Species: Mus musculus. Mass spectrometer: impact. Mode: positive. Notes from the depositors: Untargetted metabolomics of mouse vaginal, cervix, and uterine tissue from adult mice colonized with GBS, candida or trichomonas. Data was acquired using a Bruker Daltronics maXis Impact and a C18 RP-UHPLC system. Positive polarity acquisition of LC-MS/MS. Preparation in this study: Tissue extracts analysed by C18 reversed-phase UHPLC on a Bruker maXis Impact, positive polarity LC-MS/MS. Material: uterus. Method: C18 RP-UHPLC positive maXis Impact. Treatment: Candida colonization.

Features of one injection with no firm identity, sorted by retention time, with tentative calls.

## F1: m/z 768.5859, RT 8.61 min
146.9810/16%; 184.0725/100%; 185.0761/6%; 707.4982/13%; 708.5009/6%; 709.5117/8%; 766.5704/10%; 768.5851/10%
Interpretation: Probably PC O-36:4, C44H82NO7P, as [M+H]+. This scan alone may not settle the call.

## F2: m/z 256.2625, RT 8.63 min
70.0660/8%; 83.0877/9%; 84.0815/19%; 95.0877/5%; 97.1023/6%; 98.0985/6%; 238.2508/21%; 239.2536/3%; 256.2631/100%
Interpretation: Composition C16H34NO+; not identified further. This scan alone may not settle the call.

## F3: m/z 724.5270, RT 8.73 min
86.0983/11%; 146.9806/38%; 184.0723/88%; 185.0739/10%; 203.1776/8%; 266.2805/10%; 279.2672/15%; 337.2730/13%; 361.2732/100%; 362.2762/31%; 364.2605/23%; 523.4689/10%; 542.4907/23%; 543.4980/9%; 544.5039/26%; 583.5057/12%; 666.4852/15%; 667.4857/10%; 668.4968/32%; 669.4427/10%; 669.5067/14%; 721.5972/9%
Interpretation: Tentative composition C41H75NO7P+.
Peak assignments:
  m/z 669.5067 C38H72NO6P+•
  m/z 666.4852 C38H69NO6P+ (C3H6O lost)
  m/z 583.5057 C39H67O3+ (C2H8NO4P lost)
  m/z 364.2605 C18H39NO4P+
  m/z 361.2732 C23H37O3+
  m/z 337.2730 C21H37O3+
  m/z 279.2672 C19H35O+

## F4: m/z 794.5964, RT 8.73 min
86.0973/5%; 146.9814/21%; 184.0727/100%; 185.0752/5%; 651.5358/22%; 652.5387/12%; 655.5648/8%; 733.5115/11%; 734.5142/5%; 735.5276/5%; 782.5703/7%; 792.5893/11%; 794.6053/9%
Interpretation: Tentative composition C46H83NO7P+. The selected precursor is its M+2 isotope peak.

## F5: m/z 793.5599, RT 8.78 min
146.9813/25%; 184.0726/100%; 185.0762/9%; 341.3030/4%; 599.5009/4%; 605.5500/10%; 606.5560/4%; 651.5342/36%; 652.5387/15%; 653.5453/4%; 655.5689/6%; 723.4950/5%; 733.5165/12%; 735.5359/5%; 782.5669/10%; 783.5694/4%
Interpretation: Tentative composition C45H79NO8P+. The selected precursor is its M+1 isotope peak.

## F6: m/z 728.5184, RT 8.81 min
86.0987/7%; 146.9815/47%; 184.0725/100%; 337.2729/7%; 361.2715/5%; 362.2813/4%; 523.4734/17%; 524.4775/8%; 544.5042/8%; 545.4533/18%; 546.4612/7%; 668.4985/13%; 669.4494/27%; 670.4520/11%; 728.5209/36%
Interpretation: Tentative composition C38H76NNaO8P+. Likely class: Glycerophospholipids.
Peak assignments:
  m/z 728.5209 C38H76NNaO8P+ (precursor)
  m/z 669.4494 C35H67NaO8P+ (C3H9N lost)
  m/z 668.4985 C36H72NNaO6P+ (C2H4O2 lost)
  m/z 545.4533 C33H62NaO4+ (C5H14NO4P lost)
  m/z 544.5042 C34H67NNaO2+ (C4H9O6P lost)
  m/z 523.4734 C33H63O4+
  m/z 361.2715 C21H38NaO3+
  m/z 146.9815 C2H5NaO4P+

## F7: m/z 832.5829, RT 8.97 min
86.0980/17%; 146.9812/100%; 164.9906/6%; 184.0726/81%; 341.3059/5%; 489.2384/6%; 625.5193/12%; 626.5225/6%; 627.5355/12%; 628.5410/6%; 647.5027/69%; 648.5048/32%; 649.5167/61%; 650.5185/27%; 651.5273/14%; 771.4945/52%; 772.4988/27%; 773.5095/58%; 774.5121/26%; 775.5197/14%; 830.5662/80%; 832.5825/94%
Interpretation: Tentative composition C48H83NO8P+. This scan alone may not settle the call.
Peak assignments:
  m/z 832.5825 C48H83NO8P+ (precursor)
  m/z 773.5095 C45H74O8P+ (C3H9N lost)
  m/z 628.5410 C37H75NO4P+
  m/z 627.5355 C41H71O4+
  m/z 489.2384 C27H38O6P+
  m/z 341.3059 C21H41O3+

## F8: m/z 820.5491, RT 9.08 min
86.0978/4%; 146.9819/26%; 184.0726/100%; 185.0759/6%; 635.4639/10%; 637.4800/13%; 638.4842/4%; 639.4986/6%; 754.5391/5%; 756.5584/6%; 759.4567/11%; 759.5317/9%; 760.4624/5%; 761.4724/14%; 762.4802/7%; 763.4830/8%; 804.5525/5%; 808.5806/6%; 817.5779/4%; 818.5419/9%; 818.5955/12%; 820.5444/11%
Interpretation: Tentative composition C44H80NNaO9P+.
Peak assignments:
  m/z 820.5444 C44H80NNaO9P+ (precursor)
  m/z 761.4724 C41H71NaO9P+ (C3H9N lost)
  m/z 759.5317 C43H77NaO7P+ (CH3NO2 lost)
  m/z 146.9819 C2H5NaO4P+

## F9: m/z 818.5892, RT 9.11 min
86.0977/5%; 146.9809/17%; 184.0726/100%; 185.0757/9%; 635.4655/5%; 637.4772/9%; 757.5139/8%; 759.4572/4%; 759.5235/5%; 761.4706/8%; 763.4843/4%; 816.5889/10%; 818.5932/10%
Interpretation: Probably PC 36:2;O2, C44H84NO10P, as [M+H]+.
Peak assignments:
  m/z 637.4772 C34H70O8P+ (C10H15NO2 lost)
  m/z 635.4655 C34H68O8P+ (C10H17NO2 lost)

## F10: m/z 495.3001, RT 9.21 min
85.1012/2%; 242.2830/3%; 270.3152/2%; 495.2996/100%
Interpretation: Composition C29H45NaO3P+; not identified further. This ion alone may not settle the call.

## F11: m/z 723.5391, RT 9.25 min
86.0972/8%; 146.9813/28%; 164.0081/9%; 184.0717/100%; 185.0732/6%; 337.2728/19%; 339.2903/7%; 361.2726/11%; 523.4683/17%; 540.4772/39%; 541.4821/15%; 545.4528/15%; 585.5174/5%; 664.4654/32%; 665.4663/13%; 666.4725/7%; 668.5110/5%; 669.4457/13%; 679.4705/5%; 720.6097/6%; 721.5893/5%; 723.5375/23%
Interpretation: Tentative composition C39H77N2NaO6P+. This scan alone may not settle the call.

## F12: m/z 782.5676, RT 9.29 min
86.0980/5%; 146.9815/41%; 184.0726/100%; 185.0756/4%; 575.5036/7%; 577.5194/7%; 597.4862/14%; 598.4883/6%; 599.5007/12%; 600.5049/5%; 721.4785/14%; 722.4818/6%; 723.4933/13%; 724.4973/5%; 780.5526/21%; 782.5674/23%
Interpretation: Tentative composition C42H82NNaO8P+. Likely class: Glycerophospholipids.
Peak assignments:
  m/z 782.5674 C42H82NNaO8P+ (precursor)
  m/z 723.4933 C39H73NaO8P+ (C3H9N lost)
  m/z 146.9815 C2H5NaO4P+

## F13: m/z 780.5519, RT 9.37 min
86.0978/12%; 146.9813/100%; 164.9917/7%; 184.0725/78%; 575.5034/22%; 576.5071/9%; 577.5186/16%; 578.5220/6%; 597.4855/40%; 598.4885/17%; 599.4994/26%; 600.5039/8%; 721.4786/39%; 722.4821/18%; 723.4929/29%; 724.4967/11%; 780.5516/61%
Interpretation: A weak lead: PC 34:2, C42H80NO8P, [M+Na]+.
Peak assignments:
  m/z 780.5516 C42H80NNaO8P+ (precursor)
  m/z 723.4929 C39H73NaO8P+ (C3H7N lost)
  m/z 721.4786 C39H71NaO8P+ (C3H9N lost)
  m/z 599.4994 C37H68NaO4+ (C5H12NO4P lost)
  m/z 164.9917 C2H7NaO5P+
  m/z 146.9813 C2H5NaO4P+

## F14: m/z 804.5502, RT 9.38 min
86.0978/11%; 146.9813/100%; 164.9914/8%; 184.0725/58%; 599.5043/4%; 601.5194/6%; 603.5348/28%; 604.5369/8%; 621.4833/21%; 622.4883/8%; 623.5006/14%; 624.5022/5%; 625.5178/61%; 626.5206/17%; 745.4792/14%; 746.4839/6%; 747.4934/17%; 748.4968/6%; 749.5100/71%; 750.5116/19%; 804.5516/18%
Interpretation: Tentative composition C46H79NO8P+. Likely class: Glycerophospholipids. This scan alone may not settle the call.
Peak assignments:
  m/z 804.5516 C46H79NO8P+ (precursor)
  m/z 749.5100 C43H74O8P+ (C3H5N lost)
  m/z 747.4934 C43H72O8P+ (C3H7N lost)
  m/z 745.4792 C43H70O8P+ (C3H9N lost)
  m/z 621.4833 C34H70O7P+ (C12H9NO lost)
  m/z 603.5348 C39H71O4+
  m/z 601.5194 C39H69O4+
  m/z 599.5043 C39H67O4+

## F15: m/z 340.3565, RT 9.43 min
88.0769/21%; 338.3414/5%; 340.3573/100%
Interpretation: Composition C22H46NO+; not identified further. This scan alone may not settle the call.

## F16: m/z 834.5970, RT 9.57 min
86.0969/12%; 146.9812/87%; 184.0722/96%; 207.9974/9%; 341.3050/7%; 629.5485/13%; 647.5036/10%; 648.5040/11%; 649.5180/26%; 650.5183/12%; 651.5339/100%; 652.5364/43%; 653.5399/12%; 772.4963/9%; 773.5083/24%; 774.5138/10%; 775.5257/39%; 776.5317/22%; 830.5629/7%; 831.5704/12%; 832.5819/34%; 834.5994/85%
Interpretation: A weak lead: PC 40:6, C48H84NO8P, [M+H]+. This scan alone may not settle the call.
Peak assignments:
  m/z 834.5994 C48H85NO8P+ (precursor)
  m/z 776.5317 C45H77O8P+•
  m/z 775.5257 C45H76O8P+ (C3H9N lost)
  m/z 629.5485 C41H73O4+
  m/z 341.3050 C21H41O3+
  m/z 86.0969 C5H12N+

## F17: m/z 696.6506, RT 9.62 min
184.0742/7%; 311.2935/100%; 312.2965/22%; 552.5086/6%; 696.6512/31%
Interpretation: Tentative composition C43H86NO5+.
Chance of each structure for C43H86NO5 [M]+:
  2-hydroxyethyl-methyl-bis(2-octadecanoyloxyethyl)azanium, CCCCCCCCCCCCCCCCCC(=O)OCC[N+](C)(CCO)CCOC(=O)CCCCCCCCCCCCCCCCC: 0.48
  not listed: 0.52
Peak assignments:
  m/z 696.6512 C43H86NO5+ (precursor)
  m/z 311.2935 C20H39O2+

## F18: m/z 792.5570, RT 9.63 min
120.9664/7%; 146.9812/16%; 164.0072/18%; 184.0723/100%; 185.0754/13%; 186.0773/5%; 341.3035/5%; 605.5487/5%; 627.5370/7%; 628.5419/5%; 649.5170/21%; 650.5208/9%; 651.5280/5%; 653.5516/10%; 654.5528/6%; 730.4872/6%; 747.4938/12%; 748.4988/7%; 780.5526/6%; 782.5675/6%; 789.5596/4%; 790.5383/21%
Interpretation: Tentative composition C45H79NO8P+.
Peak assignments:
  m/z 747.4938 C43H72O8P+ (C2H7N lost)
  m/z 653.5516 C43H73O4+ (C2H6NO4P lost)
  m/z 605.5487 C39H73O4+ (C6H6NO4P lost)
  m/z 341.3035 C21H41O3+

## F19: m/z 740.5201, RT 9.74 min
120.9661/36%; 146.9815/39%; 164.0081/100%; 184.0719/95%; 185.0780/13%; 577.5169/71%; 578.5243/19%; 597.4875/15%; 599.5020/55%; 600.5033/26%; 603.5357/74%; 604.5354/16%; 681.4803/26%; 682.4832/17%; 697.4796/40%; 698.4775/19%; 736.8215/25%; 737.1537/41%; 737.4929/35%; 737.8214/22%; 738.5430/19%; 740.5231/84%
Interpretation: Tentative composition C41H75NO8P+. This scan alone may not settle the call.

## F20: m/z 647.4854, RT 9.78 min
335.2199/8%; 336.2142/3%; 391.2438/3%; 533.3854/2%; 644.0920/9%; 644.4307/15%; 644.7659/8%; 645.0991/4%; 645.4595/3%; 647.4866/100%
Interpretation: Tentative composition C37H68NaO7+. This scan alone may not settle the call.

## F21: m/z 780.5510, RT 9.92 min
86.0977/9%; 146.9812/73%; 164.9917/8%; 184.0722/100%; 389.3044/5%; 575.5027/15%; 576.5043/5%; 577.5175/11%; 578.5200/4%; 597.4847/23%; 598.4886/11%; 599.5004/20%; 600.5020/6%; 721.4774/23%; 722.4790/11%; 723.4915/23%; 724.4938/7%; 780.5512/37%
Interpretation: Probably PC 36:5, C44H78NO8P, as [M+H]+.
Peak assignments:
  m/z 780.5512 C44H79NO8P+ (precursor)
  m/z 721.4774 C41H70O8P+ (C3H9N lost)
  m/z 599.5004 C39H67O4+ (C5H12NO4P lost)
  m/z 577.5175 C37H69O4+
  m/z 575.5027 C37H67O4+
  m/z 389.3044 C25H41O3+

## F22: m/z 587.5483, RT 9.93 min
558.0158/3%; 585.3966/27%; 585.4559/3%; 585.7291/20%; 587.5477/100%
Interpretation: Composition C36H72N2NaO2+; not identified further. This ion alone may not settle the call.
